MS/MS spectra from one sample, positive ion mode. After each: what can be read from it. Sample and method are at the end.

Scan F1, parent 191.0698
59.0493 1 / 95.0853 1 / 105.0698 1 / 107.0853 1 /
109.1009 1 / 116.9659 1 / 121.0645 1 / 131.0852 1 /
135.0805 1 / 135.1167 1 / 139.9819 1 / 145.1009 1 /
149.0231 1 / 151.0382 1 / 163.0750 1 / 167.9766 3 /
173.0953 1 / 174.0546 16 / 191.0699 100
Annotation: Composition C11H11O3+; not identified further. This scan alone may not settle the call. Eluted at 4.2 min.

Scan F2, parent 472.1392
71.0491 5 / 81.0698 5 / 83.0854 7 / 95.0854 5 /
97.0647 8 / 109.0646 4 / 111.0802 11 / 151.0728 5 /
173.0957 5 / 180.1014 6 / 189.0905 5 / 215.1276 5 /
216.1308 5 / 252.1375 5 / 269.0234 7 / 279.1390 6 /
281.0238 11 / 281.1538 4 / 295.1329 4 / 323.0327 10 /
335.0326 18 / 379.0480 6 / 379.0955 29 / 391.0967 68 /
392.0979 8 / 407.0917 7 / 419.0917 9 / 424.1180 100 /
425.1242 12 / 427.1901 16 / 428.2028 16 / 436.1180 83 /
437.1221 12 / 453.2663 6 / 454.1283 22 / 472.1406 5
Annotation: Losses from the precursor: H2O to 454.1283, 2 H2O to 436.1180. Ranked ion formulas (unconfirmed): C27H22NO7+ (78% of fragment height). Assuming C27H22NO7+: assigned ions: 454.1283 C27H20NO6+, 436.1180 C27H18NO5+, 424.1180 C26H18NO5+, 419.0917 C27H15O5+, 407.0917 C26H15O5+, 391.0967 C26H15O4+, 379.0955 C25H15O4+, 189.0905 C12H13O2+, 173.0957 C12H13O+, 111.0802 C7H11O+, 109.0646 C7H9O+, 97.0647 C6H9O+, 95.0854 C7H11+, 83.0854 C6H11+, 81.0698 C6H9+, 71.0491 C4H7O+. Eluted at 4.1 min.

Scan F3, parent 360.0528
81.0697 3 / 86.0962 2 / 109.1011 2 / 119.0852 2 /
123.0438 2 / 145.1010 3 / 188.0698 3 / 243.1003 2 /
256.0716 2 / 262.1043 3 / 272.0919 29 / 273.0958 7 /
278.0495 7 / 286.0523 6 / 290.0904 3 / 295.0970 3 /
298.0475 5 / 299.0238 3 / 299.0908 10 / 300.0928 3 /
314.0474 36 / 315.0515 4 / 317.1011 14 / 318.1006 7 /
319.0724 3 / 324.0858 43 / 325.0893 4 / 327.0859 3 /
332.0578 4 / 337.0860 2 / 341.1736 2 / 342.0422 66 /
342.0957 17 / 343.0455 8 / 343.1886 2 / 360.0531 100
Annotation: Ion C17H14NO6S+, likely [M+H]+ of C17H13NO6S; structure open. Estimated probability 0.77. Eluted at 4.2 min.
Peaks: m/z 360.0531 C17H14NO6S+ (precursor) | m/z 342.0422 C17H12NO5S+ loss of H2O | m/z 332.0578 C16H14NO5S+ loss of CO | m/z 314.0474 C16H12NO4S+ loss of CH2O2 | m/z 286.0523 C15H12NO3S+ loss of C2H2O3 | m/z 272.0919 C15H14NO4+ loss of C2O2S | m/z 188.0698 C11H10NO2+

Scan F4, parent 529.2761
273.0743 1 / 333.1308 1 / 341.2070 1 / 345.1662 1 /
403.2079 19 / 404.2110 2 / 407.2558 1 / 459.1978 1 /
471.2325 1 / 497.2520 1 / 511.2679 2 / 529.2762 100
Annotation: Ion C28H42NaO8+, likely [M+Na]+ of C28H42O8; structure open. Estimated probability 0.71. Eluted at 4.2 min.
Peaks: m/z 529.2762 C28H42NaO8+ (precursor) | m/z 459.1978 C23H32NaO8+ loss of C5H10 | m/z 403.2079 C21H32NaO6+ | m/z 345.1662 C18H26NaO5+ | m/z 341.2070 C20H30NaO3+ | m/z 333.1308 C16H22NaO6+ | m/z 273.0743 C15H13O5+

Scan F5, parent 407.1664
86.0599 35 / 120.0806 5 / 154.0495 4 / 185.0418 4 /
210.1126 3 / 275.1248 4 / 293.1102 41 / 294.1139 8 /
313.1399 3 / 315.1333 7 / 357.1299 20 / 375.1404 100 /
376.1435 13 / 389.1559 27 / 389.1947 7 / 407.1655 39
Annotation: Best ion formula, uncertain: C19H28NaO8+. This scan alone may not settle the call. Estimated probability 0.81. Eluted at 4.2 min.
Peaks: m/z 407.1655 C19H28NaO8+ (precursor) | m/z 389.1559 C19H26NaO7+ loss of H2O | m/z 375.1404 C18H24NaO7+ loss of CH4O | m/z 275.1248 C14H20NaO4+

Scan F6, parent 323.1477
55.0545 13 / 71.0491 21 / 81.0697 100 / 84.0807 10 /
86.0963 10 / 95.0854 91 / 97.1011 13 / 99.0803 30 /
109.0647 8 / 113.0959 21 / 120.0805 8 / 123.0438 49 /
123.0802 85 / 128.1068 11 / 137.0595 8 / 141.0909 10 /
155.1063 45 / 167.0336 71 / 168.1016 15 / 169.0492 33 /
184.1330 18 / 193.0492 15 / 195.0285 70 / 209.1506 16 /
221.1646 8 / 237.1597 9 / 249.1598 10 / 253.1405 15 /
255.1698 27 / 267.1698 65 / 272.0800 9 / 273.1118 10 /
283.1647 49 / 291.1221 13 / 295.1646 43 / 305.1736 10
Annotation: [M+H]+ of C17H22O6; best candidate, uncertain: COC1CCCC(C)OC(=O)Cc2cc(O)cc(O)c2C(=O)C1. Estimated probability 0.55. Eluted at 4.2 min.
Ranked candidates for C17H22O6 [M+H]+: COC1CCCC(C)OC(=O)Cc2cc(O)cc(O)c2C(=O)C1: 55% | COC1CCC(=O)c2c(O)cc(O)cc2CC(=O)OC(C)CC1: 5% | something else: 40%
Peaks: m/z 291.1221 C16H19O5+ loss of CH4O | m/z 273.1118 C16H17O4+ loss of CH6O2 | m/z 195.0285 C9H7O5+ | m/z 193.0492 C10H9O4+ | m/z 169.0492 C8H9O4+ | m/z 167.0336 C8H7O4+ | m/z 155.1063 C9H15O2+ | m/z 141.0909 C8H13O2+ | m/z 137.0595 C8H9O2+ | m/z 123.0802 C8H11O+ | m/z 123.0438 C7H7O2+ | m/z 113.0959 C7H13O+ | m/z 109.0647 C7H9O+ | m/z 99.0803 C6H11O+ | m/z 97.1011 C7H13+ | m/z 95.0854 C7H11+ | m/z 81.0697 C6H9+ | m/z 71.0491 C4H7O+ | m/z 55.0545 C4H7+

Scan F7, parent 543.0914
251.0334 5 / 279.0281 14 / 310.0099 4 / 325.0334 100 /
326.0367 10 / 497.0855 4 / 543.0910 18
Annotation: Ranked ion formulas (unconfirmed): C29H19O11+ (92% of fragment height). Eluted at 4.2 min.

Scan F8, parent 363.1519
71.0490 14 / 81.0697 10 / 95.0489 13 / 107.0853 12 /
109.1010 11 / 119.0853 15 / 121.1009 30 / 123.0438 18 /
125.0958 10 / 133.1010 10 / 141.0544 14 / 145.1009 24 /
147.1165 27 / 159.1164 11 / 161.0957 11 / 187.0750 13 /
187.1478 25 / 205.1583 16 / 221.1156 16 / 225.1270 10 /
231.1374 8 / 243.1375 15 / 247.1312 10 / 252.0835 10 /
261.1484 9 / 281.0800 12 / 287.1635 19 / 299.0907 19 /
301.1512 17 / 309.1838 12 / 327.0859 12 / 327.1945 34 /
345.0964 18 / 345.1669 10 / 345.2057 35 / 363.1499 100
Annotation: Best ion formula, uncertain: C16H24N2NaO6+. Another ion of the same compound would help confirm this. Estimated probability 0.69. Eluted at 4.2 min.
Peaks: m/z 363.1499 C16H24N2NaO6+ (precursor) | m/z 301.1512 C15H22N2NaO3+ loss of CH2O3 | m/z 252.0835 C10H15NNaO5+ | m/z 231.1374 C15H19O2+ | m/z 205.1583 C14H21O+ | m/z 187.1478 C14H19+ | m/z 187.0750 C12H11O2+ | m/z 161.0957 C11H13O+ | m/z 159.1164 C12H15+ | m/z 147.1165 C11H15+ | m/z 145.1009 C11H13+ | m/z 141.0544 C7H9O3+ | m/z 133.1010 C10H13+ | m/z 125.0958 C8H13O+ | m/z 123.0438 C7H7O2+ | m/z 119.0853 C9H11+ | m/z 109.1010 C8H13+ | m/z 107.0853 C8H11+ | m/z 95.0489 C6H7O+ | m/z 81.0697 C6H9+ | m/z 71.0490 C4H7O+

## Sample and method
Source: Alternaria
Mass spectrometer: Q Exactive
Preparation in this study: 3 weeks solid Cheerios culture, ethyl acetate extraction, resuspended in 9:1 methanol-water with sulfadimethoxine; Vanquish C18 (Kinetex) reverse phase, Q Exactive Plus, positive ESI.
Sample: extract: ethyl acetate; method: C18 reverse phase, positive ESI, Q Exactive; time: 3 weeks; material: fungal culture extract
Title: Chemical and Genetic Fungal Diversity
